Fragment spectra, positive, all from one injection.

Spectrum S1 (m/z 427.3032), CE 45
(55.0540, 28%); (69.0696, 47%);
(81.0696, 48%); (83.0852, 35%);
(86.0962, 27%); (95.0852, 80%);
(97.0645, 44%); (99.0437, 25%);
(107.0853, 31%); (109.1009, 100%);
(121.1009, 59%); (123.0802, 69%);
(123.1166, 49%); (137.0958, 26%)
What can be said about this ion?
Fragments with one fitting formula: 137.0958 C9H13O+, 123.1166 C9H15+, 123.0802 C8H11O+, 121.1009 C9H13+, 109.1009 C8H13+, 107.0853 C8H11+, 99.0437 C5H7O2+, 97.0645 C6H9O+, 95.0852 C7H11+, 86.0962 C5H12N+, 83.0852 C6H11+, 81.0696 C6H9+, 69.0696 C5H9+, 55.0540 C4H7+. Possible markers: 86.0962 (leucine or isoleucine immonium). No formula scored well. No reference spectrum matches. Retention time: 15.4 min.

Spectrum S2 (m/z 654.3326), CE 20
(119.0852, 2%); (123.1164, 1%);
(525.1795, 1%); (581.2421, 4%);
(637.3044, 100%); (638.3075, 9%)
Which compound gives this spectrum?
Neutral losses: NH3 to 637.3044. Ranked ion formulas (unconfirmed): C42H44N3O4+, score 0.73; C39H45FN3O5+, score 0.09. The first would be C42H40N2O4 as [M+NH4]+. Under C42H44N3O4+: fragments: 637.3044 C42H41N2O4+, 581.2421 C38H33N2O4+. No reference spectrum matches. Retention time: 16.0 min.

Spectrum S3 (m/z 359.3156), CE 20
(57.0697, 46%) (C4H9+); (71.0853, 50%) (C5H11+);
(81.0696, 44%) (C6H9+); (83.0853, 38%) (C6H11+);
(85.1009, 38%) (C6H13+); (95.0852, 100%) (C7H11+);
(97.0645, 40%) (C6H9O+); (97.1009, 52%) (C7H13+);
(99.0438, 39%) (C5H7O2+); (109.1010, 69%) (C8H13+);
(123.0414, 70%); (123.1165, 53%) (C9H15+);
(267.2680, 44%) (C18H35O+); (341.3043, 73%) (C21H41O3+)
Identity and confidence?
Likely the lipid MG 18:0 (C21H42O4, [M+H]+). Retention time: 16.4 min.

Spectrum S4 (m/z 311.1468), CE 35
(57.0697, 62%) (C4H9+); (81.0696, 44%) (C6H9+);
(93.0697, 41%) (C7H9+); (95.0853, 70%) (C7H11+);
(97.0646, 80%) (C6H9O+); (107.0854, 44%) (C8H11+);
(109.0645, 45%) (C7H9O+); (109.1010, 55%) (C8H13+);
(111.0438, 42%) (C6H7O2+); (111.0802, 35%) (C7H11O+);
(121.1010, 48%) (C9H13+); (123.0802, 100%) (C8H11O+);
(125.0594, 42%) (C7H9O2+); (209.1168, 57%) (C12H17O3+)
Identity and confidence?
Best ion formula, uncertain: C14H24NaO6+. The call may need more than this one scan. The spectrum may be mixed. Retention time: 13.2 min.

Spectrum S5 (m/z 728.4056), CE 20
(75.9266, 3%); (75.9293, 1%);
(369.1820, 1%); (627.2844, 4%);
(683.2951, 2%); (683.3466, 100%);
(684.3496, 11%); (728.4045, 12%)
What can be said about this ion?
Neutral losses: C2H7N to 683.3466. Ranked ion formulas (unconfirmed): C46H54N3O5+, score 0.14. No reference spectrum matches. Retention time: 15.5 min.

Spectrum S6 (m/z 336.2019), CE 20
(95.0852, 15%) (C7H11+); (97.0645, 71%) (C6H9O+);
(99.0438, 30%) (C5H7O2+); (101.0594, 64%) (C5H9O2+);
(109.0645, 21%) (C7H9O+); (109.1009, 10%) (C8H13+);
(113.0593, 14%) (C6H9O2+); (115.0750, 100%) (C6H11O2+);
(123.0801, 79%) (C8H11O+); (125.0594, 27%) (C7H9O2+);
(141.0907, 11%) (C8H13O2+); (157.0855, 14%) (C8H13O3+);
(169.0855, 44%) (C9H13O3+); (295.1150, 11%)
Identity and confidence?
C15H30NO7+; most likely C15H26O7 as [M+NH4]+. No structure assigned. Retention time: 15.6 min.

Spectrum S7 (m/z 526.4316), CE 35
(89.0595, 100%); (90.0628, 18%);
(95.0853, 5%) (C7H11+); (97.0645, 6%) (C6H9O+);
(99.0438, 4%); (109.1009, 6%) (C8H13+);
(113.0593, 3%); (123.0802, 10%) (C8H11O+);
(123.1167, 4%) (C9H15+); (133.0857, 75%);
(134.0890, 19%); (137.0959, 3%);
(177.1120, 11%); (178.1153, 4%)
What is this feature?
C27H60NO8+; most likely C27H56O8 as [M+NH4]+. No structure assigned. Class: Organooxygen compounds. Retention time: 15.4 min.
Possible structures for C27H56O8 [M+NH4]+ (probability): 18% CCCCCCCCCCCCCOCCOCCOCCOCCOCCOCCOCCO; 6% CCCCCCCCCCCC(C)OCCOCCOCCOCCOCCOCCOCCO (in silico); 76% something else

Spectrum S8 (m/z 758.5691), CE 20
(184.0732, 100%) (C5H15NO4P+); (185.0764, 1%);
(758.5679, 19%) (C42H81NO8P+ (precursor))
What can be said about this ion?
C42H81NO8P+; most likely C42H80NO8P as [M+H]+. No structure assigned. Class: Glycerophospholipids. This scan alone may not settle the call. Retention time: 15.4 min.

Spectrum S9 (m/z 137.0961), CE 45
(41.0384, 16%) (C3H5+); (43.0177, 100%) (C2H3O+);
(55.0540, 16%) (C4H7+); (67.0540, 45%) (C5H7+);
(79.0540, 20%) (C6H7+); (81.0696, 15%) (C6H9+);
(91.0540, 14%) (C7H7+); (95.0852, 12%) (C7H11+);
(107.0488, 13%) (C7H7O+); (109.0646, 9%) (C7H9O+);
(121.0883, 7%); (122.0723, 27%) (C8H10O+•);
(122.0916, 9%); (137.0957, 9%) (C9H13O+ (precursor))
Identity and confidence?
C9H13O+; most likely C9H12O as [M+H]+. No structure assigned. Retention time: 16.0 min.

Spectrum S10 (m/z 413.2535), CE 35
(57.0697, 6%) (C4H9+); (72.0805, 5%);
(85.0281, 100%) (C4H5O2+); (97.0644, 6%) (C6H9O+);
(101.0594, 6%) (C5H9O2+); (123.0415, 7%);
(123.0802, 8%) (C8H11O+); (161.0958, 6%) (C11H13O+);
(175.1116, 20%) (C12H15O+); (193.1217, 5%) (C12H17O2+);
(203.1064, 11%) (C13H15O2+); (209.0779, 6%);
(219.0860, 6%) (C9H15O6+); (221.1171, 58%) (C13H17O3+)
Identity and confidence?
C22H37O7+; most likely C22H36O7 as [M+H]+. No structure assigned. Retention time: 13.0 min.

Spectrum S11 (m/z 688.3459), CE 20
(152.0705, 1%); (188.0916, 2%);
(206.1020, 2%); (220.0368, 20%) (C7H11NO5P+);
(250.0473, 4%); (268.0579, 9%) (C8H15NO7P+);
(286.0685, 13%) (C8H17NO8P+); (304.0791, 15%) (C8H19NO9P+);
(385.2731, 100%) (C25H37O3+); (386.2763, 7%);
(604.3022, 7%) (C32H47NO8P+); (652.3230, 2%);
(688.3465, 1%) (C33H55NO12P+ (precursor))
What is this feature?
Best ion formula, uncertain: C33H55NO12P+. Retention time: 13.8 min.
Possible structures for C33H54NO12P [M+H]+ (probability): 33% CCC=CCC=CCC=CCC=CCC=CCC=CCCC(=O)OC(CO)COP(=O)(O)OCCNCC1(O)OCC(O)C(O)C1O; 14% CCC=CCC=CCC=CCC=CCC=CCC=CCCC(=O)OCC(O)COP(=O)(O)OCCNCC1(O)OCC(O)C(O)C1O; 53% something else

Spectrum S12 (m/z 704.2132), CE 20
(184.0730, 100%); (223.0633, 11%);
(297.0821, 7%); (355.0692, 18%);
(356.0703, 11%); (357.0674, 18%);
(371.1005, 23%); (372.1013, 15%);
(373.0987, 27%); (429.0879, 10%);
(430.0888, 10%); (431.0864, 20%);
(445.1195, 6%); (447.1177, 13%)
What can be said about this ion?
No formula scored well. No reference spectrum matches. Retention time: 15.1 min.

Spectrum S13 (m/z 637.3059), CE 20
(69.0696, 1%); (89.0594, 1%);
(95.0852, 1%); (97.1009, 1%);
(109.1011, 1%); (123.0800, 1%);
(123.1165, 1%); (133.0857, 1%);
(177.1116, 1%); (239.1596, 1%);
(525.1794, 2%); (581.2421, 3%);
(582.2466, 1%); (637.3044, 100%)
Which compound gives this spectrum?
Neutral losses: C4H8 to 581.2421. Fragments with one fitting formula: 133.0857 C6H13O3+, 123.1165 C9H15+, 123.0800 C8H11O+, 109.1011 C8H13+, 97.1009 C7H13+, 95.0852 C7H11+, 89.0594 C4H9O2+, 69.0696 C5H9+. Possible markers: 133.0857 (polyethylene glycol unit), 89.0594 (polyethylene glycol unit). No formula scored well. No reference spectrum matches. Retention time: 16.0 min.

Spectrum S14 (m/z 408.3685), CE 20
(89.0594, 10%); (97.0645, 3%);
(99.0438, 2%); (101.0594, 2%);
(109.1008, 1%); (113.0594, 2%);
(115.0750, 1%); (123.0802, 2%);
(133.0856, 11%); (151.0962, 2%);
(156.1381, 2%); (177.1119, 3%);
(195.1225, 100%) (C8H19O5+); (196.1257, 4%)
Which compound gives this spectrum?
C22H50NO5+; most likely C22H46O5 as [M+NH4]+. No structure assigned. Class: Organooxygen compounds. This scan alone may not settle the call. Retention time: 15.7 min.
Possible structures for C22H46O5 [M+NH4]+ (probability): 24% 2-[2-[2-(2-tetradecoxyethoxy)ethoxy]ethoxy]ethanol, CCCCCCCCCCCCCCOCCOCCOCCOCCO; 76% something else

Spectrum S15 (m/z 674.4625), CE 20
(267.1223, 22%) (C14H19O5+); (323.1849, 79%) (C18H27O5+);
(324.1885, 3%); (379.2477, 10%) (C22H35O5+);
(415.1749, 19%); (433.1851, 64%) (C23H29O8+);
(471.2370, 38%); (489.2478, 100%) (C27H37O8+);
(490.2511, 8%); (527.2997, 69%);
(528.3027, 4%); (545.3104, 78%) (C31H45O8+);
(546.3141, 8%); (583.3628, 7%)
What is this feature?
Likely CC(C)(C)c1cc(CCC(=O)OCC(CO)(CO)COC(=O)CCc2cc(C(C)(C)C)c(O)c(C(C)(C)C)c2)cc(C(C)(C)C)c1O (C39H60O8, [M+NH4]+). Class: Benzene and substituted derivatives. Retention time: 15.3 min.
Possible structures for C39H60O8 [M+NH4]+ (probability): 72% CC(C)(C)c1cc(CCC(=O)OCC(CO)(CO)COC(=O)CCc2cc(C(C)(C)C)c(O)c(C(C)(C)C)c2)cc(C(C)(C)C)c1O; 28% something else

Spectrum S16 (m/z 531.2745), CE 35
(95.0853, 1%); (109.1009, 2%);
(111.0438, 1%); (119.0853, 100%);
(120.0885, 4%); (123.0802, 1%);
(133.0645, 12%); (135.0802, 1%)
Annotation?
Ranked ion formulas (unconfirmed): C33H39O6+, score 0.88. The first would be C33H38O6 as [M+H]+. Under C33H39O6+: fragments: 133.0645 C9H9O+, 119.0853 C9H11+. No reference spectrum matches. Retention time: 15.3 min.

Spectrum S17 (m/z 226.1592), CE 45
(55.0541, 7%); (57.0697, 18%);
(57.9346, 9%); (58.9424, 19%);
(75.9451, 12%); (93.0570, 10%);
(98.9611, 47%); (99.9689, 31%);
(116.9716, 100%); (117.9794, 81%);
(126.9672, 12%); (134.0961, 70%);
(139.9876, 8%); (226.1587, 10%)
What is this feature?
Best ion formula, uncertain: C16H20N+. The call may need more than this one scan. Much of the strong signal is not assigned to this ion. Retention time: 14.8 min.

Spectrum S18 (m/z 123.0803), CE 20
(43.0177, 1%) (C2H3O+); (67.0541, 1%) (C5H7+);
(81.0696, 3%) (C6H9+); (95.0852, 3%) (C7H11+);
(107.1283, 1%); (123.0802, 100%) (C8H11O+ (precursor))
Annotation?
C8H11O+; most likely C8H10O as [M+H]+. No structure assigned. The spectrum may be mixed. Retention time: 15.8 min.
Possible structures for C8H10O [M+H]+ (probability): 9% 2-Methylbenzyl alcohol, Cc1ccccc1CO; 4% 3-methylbenzyl alcohol, Cc1cccc(CO)c1; 4% 2-Phenylethanol, OCCc1ccccc1; 3% 1-Phenylethanol, CC(O)c1ccccc1; 80% something else

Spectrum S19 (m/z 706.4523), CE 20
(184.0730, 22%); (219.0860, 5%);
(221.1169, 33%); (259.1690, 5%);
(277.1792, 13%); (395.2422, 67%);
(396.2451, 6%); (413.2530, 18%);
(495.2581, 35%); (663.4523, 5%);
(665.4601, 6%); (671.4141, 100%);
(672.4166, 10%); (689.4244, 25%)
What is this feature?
Neutral losses: NH3 to 689.4244, H2O + NH3 to 671.4141. No formula scored well. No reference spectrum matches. Retention time: 15.0 min.

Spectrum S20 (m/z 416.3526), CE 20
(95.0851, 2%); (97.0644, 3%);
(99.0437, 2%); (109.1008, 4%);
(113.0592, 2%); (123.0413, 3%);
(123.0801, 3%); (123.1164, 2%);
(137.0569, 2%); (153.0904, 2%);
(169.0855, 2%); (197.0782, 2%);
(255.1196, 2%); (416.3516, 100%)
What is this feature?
Fragments with one fitting formula: 169.0855 C9H13O3+, 123.1164 C9H15+, 123.0801 C8H11O+, 113.0592 C6H9O2+, 109.1008 C8H13+, 99.0437 C5H7O2+, 97.0644 C6H9O+, 95.0851 C7H11+. No formula scored well. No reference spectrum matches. Retention time: 16.3 min.

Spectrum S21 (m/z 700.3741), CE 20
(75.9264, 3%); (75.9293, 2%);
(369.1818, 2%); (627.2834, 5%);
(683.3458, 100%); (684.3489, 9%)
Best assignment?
Neutral losses: NH3 to 683.3458. Ranked ion formulas (unconfirmed): C44H50N3O5+, score 0.45. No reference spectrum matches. Retention time: 15.5 min.

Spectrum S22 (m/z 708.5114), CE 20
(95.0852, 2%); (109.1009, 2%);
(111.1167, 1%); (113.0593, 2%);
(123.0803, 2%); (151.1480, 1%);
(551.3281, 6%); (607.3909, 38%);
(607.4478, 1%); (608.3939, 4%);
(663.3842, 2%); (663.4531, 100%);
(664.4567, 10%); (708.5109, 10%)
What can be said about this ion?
Neutral losses: C2H7N to 663.4531. Ranked ion formulas (unconfirmed): C44H71NO4P+, score 0.35. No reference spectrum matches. Retention time: 16.1 min.

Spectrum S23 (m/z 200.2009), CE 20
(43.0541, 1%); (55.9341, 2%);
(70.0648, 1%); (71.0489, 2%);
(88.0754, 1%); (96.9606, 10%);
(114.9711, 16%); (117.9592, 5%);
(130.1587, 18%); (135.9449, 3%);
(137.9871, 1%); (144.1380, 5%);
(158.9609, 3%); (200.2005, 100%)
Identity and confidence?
C12H26NO+; most likely C12H25NO as [M+H]+. No structure assigned. Retention time: 13.9 min.

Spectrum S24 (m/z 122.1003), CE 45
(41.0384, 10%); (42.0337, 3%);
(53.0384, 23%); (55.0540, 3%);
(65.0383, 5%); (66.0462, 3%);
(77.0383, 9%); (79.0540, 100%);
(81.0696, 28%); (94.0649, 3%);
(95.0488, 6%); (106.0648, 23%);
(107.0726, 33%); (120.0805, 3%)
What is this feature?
No formula scored well. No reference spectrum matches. The spectrum may be mixed. Retention time: 15.5 min.

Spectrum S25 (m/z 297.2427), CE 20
(81.0696, 46%) (C6H9+); (85.0645, 20%) (C5H9O+);
(95.0852, 77%) (C7H11+); (107.0852, 18%) (C8H11+);
(109.1008, 72%) (C8H13+); (121.1008, 26%) (C9H13+);
(123.0801, 20%) (C8H11O+); (123.1164, 39%) (C9H15+);
(133.0644, 39%) (C9H9O+); (135.0800, 29%) (C9H11O+);
(135.1165, 21%) (C10H15+); (261.2208, 34%) (C18H29O+);
(279.2313, 100%) (C18H31O2+); (297.2423, 19%) (C18H33O3+ (precursor))
Identity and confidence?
Tentatively the lipid FA 18:1;O2 (C18H34O4, [M+H-H2O]+). Retention time: 13.5 min.

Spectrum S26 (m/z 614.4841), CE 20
(89.0594, 31%) (C4H9O2+); (97.0645, 8%) (C6H9O+);
(113.0595, 4%) (C6H9O2+); (123.0801, 5%) (C8H11O+);
(133.0855, 51%) (C6H13O3+); (177.1118, 21%) (C8H17O4+);
(221.1384, 6%) (C10H21O5+); (327.2013, 5%) (C14H31O8+);
(356.0699, 6%); (371.2267, 5%) (C16H35O9+);
(415.2535, 100%) (C18H39O10+); (416.2575, 4%);
(597.4555, 4%); (614.4834, 13%) (C31H68NO10+ (precursor))
What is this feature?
C31H68NO10+; most likely C31H64O10 as [M+NH4]+. No structure assigned. Retention time: 15.4 min.
Possible structures for C31H64O10 [M+NH4]+ (probability): 5% CCCCCCCCCCCCCOCCOCCOCCOCCOCCOCCOCCOCCOCCO; 5% CCCCCCCC(CCCCC)OCCOCCOCCOCCOCCOCCOCCOCCOCCO; 3% CCCCCCCCCCCC(C)OCCOCCOCCOCCOCCOCCOCCOCCOCCO (in silico); 87% something else

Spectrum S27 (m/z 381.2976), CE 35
(69.0697, 39%) (C5H9+); (73.0466, 32%);
(81.0696, 31%) (C6H9+); (83.0853, 34%) (C6H11+);
(95.0853, 59%) (C7H11+); (97.0646, 61%) (C6H9O+);
(99.0438, 33%) (C5H7O2+); (109.1010, 66%) (C8H13+);
(121.1009, 45%) (C9H13+); (123.0414, 38%) (C5H8NaO2+);
(123.0801, 70%) (C8H11O+); (123.1166, 37%) (C9H15+);
(195.0989, 47%) (C9H16NaO3+); (209.0780, 100%)
Annotation?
Ion formula C21H42NaO4+; adduct and structure open. This ion alone may not settle the call. Retention time: 16.3 min.

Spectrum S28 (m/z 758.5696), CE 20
(184.0731, 100%) (C5H15NO4P+); (185.0764, 1%);
(758.5681, 19%) (C42H81NO8P+ (precursor))
What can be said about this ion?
C42H81NO8P+; most likely C42H80NO8P as [M+H]+. No structure assigned. Class: Glycerophospholipids. This scan alone may not settle the call. Retention time: 16.1 min.

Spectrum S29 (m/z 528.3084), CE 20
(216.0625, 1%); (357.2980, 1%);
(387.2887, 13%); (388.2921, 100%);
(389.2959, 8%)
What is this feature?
Ion formula C27H47NO7P+; adduct and structure open. This scan alone may not settle the call. Retention time: 14.2 min.

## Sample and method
Organism: Homo sapiens
Mass spectrometer: Thermo Orbitrap Fusion Lumos Tribrid
Sample metadata: material: CAR-T cells; treatment: untreated control; method: reversed-phase positive mode; health: leukemia, short-term responder to CD19 CAR T therapy; outcome: Short term responders
Study: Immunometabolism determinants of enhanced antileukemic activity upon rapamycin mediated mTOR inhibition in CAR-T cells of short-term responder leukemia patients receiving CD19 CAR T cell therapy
